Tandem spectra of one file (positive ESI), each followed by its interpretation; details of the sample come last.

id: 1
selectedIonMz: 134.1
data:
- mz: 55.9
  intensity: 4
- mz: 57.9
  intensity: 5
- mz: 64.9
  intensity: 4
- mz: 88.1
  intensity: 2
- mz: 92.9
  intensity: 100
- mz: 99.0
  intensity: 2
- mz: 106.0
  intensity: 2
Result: Reads as inorganic or metal-containing ion. A better scan would help confirm this. It comes off at 1170 s.

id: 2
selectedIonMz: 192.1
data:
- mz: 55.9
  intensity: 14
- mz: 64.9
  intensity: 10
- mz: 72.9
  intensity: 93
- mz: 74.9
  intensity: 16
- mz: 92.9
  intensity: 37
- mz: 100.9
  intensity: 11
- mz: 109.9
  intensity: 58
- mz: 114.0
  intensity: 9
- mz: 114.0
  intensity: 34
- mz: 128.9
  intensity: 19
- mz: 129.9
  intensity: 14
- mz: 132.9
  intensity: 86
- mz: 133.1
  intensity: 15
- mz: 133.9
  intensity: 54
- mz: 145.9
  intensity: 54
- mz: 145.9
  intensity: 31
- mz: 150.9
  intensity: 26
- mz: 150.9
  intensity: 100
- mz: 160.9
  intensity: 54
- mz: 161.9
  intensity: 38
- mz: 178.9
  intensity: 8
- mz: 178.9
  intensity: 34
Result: Reads as inorganic or metal-containing ion. A better scan would help confirm this. It comes off at 1170 s.

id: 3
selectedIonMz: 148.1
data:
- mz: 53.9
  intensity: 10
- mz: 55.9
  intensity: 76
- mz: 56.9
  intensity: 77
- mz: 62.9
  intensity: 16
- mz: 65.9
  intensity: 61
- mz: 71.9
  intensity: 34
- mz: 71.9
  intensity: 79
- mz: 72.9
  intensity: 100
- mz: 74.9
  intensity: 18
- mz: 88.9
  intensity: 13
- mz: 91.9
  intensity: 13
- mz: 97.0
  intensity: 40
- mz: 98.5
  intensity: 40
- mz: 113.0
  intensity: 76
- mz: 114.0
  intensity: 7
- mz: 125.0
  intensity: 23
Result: Reads as inorganic or metal-containing ion. A better scan would help confirm this. It comes off at 1170 s.

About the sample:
Instrument: ABI Sciex 5600 TripleTOF
Run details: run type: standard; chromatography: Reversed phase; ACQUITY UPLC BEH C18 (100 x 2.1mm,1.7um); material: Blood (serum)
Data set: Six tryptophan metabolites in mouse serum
